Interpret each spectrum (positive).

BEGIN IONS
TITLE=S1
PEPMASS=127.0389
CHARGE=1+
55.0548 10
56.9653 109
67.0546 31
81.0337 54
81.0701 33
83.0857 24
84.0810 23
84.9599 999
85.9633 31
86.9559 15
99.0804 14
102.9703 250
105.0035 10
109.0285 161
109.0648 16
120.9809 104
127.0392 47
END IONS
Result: Tentative composition C6H7O3+. Some main peaks are unassigned, so the spectrum may be mixed. Observed at 1.5 min.

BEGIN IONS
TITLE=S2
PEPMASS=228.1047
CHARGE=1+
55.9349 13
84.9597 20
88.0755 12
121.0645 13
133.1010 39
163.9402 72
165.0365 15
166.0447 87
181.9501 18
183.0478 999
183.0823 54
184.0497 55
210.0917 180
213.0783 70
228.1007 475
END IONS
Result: Mass differences fit C2H7N to 183.0478. Candidate ion formulas, none certain: C11H18NO2S+, score 0.73. The first would be C11H17NO2S as [M+H]+. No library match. Observed at 1.5 min.

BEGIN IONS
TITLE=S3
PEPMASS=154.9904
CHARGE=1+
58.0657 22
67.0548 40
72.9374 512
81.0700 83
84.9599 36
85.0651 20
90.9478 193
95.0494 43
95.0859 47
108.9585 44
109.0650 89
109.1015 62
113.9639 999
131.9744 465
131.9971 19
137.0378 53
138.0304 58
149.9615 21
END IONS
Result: Likely inorganic or metal-containing ion. (p = 0.80). Observed at 1.5 min.

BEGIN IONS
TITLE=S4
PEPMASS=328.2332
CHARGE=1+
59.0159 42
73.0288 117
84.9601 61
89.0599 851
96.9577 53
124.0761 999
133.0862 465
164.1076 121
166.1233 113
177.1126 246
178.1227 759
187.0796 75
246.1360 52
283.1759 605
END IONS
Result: Tentative composition C14H34NO7+. Likely class: Organooxygen compounds. This scan alone may not settle the call. (p = 0.87). Observed at 1.5 min.
Assigned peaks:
283.1759 = C12H27O7+
178.1227 = C11H16NO+
177.1126 = C8H17O4+
166.1233 = C10H16NO+
164.1076 = C10H14NO+
133.0862 = C6H13O3+
89.0599 = C4H9O2+
73.0288 = C3H5O2+

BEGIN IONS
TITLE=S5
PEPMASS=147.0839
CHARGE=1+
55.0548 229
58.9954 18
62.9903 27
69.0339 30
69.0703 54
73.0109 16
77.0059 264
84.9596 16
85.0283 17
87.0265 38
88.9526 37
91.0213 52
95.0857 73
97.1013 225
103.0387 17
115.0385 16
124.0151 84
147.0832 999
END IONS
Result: C7H15OS+; most likely C7H14OS as [M+H]+. No structure assigned. (p = 0.84). Observed at 1.5 min.
Assigned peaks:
147.0832 = C7H15OS+ (precursor)
97.1013 = C7H13+
95.0857 = C7H11+
91.0213 = C3H7OS+
87.0265 = C4H7S+
77.0059 = C2H5OS+
73.0109 = C3H5S+
69.0703 = C5H9+
69.0339 = C4H5O+
62.9903 = CH3OS+
58.9954 = C2H3S+
55.0548 = C4H7+

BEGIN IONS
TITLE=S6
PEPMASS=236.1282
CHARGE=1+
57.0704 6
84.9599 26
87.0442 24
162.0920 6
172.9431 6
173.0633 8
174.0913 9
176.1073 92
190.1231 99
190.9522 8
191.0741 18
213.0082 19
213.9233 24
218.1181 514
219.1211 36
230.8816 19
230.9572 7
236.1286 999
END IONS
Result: C13H18NO3+; most likely C13H17NO3 as [M+H]+. No structure assigned. (p = 0.80). Observed at 1.6 min.
Assigned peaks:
236.1286 = C13H18NO3+ (precursor)
218.1181 = C13H16NO2+
190.1231 = C12H16NO+
176.1073 = C11H14NO+
87.0442 = C4H7O2+

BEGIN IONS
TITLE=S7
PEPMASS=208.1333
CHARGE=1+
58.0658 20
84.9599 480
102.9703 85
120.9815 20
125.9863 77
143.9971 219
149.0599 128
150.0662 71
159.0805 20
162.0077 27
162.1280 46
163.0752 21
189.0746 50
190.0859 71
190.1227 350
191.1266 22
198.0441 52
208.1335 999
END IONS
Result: Ion formula C12H18NO2+; adduct and structure open. This scan alone may not settle the call. Observed at 1.6 min.

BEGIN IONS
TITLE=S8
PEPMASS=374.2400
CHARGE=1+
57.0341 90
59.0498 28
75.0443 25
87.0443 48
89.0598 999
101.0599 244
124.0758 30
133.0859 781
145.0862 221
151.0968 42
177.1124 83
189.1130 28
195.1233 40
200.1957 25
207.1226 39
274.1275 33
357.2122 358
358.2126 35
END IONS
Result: Tentatively 1,3-bis[2-[2-(2-hydroxyethoxy)ethoxy]ethoxy]propan-2-ol, OCCOCCOCCOCC(O)COCCOCCOCCO or a related isomer (C15H32O9, [M+NH4]+). Likely class: Glycerolipids. (p = 0.50). Observed at 1.6 min.
Possible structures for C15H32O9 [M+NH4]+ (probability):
1,3-bis[2-[2-(2-hydroxyethoxy)ethoxy]ethoxy]propan-2-ol, OCCOCCOCCOCC(O)COCCOCCOCCO (0.32)
OCCOCCOCC(COCCOCCO)OCCOCCO (0.07)
OCCOCCOCCOCCOCCOCCOCC(O)CO (0.04)
other (0.57)
Assigned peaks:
357.2122 = C15H33O9+
195.1233 = C8H19O5+
177.1124 = C8H17O4+
151.0968 = C6H15O4+
145.0862 = C7H13O3+
133.0859 = C6H13O3+
101.0599 = C5H9O2+
89.0598 = C4H9O2+
87.0443 = C4H7O2+
57.0341 = C3H5O+

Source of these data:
Source given for the study: environmental samples
MS platform: Q Exactive
Preparation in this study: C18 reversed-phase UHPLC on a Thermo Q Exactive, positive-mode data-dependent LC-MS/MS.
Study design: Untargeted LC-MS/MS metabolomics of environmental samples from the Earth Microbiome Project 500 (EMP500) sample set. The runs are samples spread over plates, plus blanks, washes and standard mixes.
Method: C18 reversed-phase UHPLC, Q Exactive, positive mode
Study: EMP 500 Metabolomics
Keywords: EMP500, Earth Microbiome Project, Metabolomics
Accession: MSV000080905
